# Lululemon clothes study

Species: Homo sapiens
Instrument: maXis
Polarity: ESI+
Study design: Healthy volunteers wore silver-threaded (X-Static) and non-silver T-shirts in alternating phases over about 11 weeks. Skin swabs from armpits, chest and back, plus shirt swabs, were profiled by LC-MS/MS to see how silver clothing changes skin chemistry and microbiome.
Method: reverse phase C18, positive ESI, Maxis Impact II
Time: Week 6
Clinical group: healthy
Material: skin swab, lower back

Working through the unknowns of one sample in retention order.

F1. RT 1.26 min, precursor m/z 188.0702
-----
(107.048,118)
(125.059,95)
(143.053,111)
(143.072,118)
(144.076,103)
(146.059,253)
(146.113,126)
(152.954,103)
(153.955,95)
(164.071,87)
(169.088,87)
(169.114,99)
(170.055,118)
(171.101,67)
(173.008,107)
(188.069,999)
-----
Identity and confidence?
Tentative composition C11H10NO2+.

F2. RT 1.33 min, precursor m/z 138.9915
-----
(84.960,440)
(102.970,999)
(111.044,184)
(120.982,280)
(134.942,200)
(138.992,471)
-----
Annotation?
Reads as calcium adduct ion (CaCH7O5+).

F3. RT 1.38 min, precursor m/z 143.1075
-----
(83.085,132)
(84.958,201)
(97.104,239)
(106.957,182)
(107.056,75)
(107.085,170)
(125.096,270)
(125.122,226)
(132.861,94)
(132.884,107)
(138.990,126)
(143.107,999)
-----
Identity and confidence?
Likely formula C8H14O2 ([M+H]+, ion C8H15O2+).

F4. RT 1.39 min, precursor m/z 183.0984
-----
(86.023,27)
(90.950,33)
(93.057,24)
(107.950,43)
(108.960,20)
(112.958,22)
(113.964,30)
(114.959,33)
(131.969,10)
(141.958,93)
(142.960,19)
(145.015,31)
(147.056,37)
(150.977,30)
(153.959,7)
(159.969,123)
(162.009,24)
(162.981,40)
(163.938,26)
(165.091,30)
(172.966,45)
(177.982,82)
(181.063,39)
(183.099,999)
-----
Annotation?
Reads as inorganic or metal-containing ion. A better scan would help confirm this.

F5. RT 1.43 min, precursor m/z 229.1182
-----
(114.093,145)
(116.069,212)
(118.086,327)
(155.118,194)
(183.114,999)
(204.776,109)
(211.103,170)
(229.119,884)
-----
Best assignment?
[M+H]+ of C10H16N2O4; a weak lead is Pyroglutamylvaline, CC(C)C(NC(=O)C1CCC(=O)N1)C(=O)O or something close to it.
Candidates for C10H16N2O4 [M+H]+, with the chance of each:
- Pyroglutamylvaline, CC(C)C(NC(=O)C1CCC(=O)N1)C(=O)O: 31%
- 3-(3,6-dioxo-5-propan-2-ylpiperazin-2-yl)propanoic acid, CC(C)C1NC(=O)C(CCC(=O)O)NC1=O: 11%
- something else: 58%
Peak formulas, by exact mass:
- 229.119 C10H17N2O4+ precursor
- 183.114 C9H15N2O2+
- 155.118 C8H15N2O+
- 118.086 C5H12NO2+
- 116.069 C5H10NO2+
- 114.093 C6H12NO+

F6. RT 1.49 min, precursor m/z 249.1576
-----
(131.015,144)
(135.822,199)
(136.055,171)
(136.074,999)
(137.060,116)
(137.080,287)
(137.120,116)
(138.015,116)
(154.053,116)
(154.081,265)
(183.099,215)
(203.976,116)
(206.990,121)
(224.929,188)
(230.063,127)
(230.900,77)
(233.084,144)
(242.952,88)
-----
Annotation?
Ion formula C12H22N2NaO2+; adduct and structure open. A better scan would help confirm this. Some main peaks are unassigned, so the spectrum may be mixed.

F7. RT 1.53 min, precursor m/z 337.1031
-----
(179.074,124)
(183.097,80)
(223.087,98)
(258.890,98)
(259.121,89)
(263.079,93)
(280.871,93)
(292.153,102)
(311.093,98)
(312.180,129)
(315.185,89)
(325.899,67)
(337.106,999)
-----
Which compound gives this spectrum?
Ion formula C18H18NaO5+; adduct and structure open. This ion alone may not settle the call.

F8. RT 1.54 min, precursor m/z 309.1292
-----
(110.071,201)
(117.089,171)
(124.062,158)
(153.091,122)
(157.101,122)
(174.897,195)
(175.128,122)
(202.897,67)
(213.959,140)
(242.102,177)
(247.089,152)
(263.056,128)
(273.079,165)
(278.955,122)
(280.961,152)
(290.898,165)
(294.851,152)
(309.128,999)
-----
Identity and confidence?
Tentative composition C14H22NaO6+. This ion alone may not settle the call. Some main peaks are unassigned, so the spectrum may be mixed.
